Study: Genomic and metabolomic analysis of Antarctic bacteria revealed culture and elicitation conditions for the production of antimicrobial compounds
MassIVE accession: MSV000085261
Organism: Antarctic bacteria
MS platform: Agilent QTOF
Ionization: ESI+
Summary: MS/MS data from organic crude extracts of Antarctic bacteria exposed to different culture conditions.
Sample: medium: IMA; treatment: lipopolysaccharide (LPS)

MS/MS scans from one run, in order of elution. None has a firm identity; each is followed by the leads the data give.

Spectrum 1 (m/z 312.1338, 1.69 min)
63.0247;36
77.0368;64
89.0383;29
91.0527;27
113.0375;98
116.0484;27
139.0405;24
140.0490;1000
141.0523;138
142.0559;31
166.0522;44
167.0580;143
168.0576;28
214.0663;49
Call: Ranked ion formulas (unconfirmed): C17H18N3O3+ 0.72. The first would be C17H17N3O3 as [M+H]+. Under C17H18N3O3+: fragment formulas: 140.0490 C10H6N+, 113.0375 C9H5+, 77.0368 C6H5+. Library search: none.

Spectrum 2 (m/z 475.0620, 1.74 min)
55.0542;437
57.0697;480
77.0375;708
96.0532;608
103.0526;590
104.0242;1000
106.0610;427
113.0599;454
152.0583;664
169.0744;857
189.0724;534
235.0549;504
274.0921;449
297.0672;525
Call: Low-mass fragments fit 57.0697 C4H9+, 55.0542 C4H7+. No confident formula. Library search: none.

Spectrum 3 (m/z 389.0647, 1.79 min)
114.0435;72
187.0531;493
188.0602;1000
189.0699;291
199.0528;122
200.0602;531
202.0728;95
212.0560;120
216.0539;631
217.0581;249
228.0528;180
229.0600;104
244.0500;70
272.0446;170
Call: Ranked ion formulas (unconfirmed): C14H17N2O9S+ 0.21. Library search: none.

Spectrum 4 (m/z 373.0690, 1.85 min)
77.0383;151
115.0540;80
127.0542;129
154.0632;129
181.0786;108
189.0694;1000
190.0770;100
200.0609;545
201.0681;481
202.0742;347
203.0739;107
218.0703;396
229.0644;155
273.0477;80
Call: Low-mass fragments fit 127.0542 C10H7+, 115.0540 C9H7+. Ranked ion formulas (unconfirmed): C14H17N2O8S+ 0.29. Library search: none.
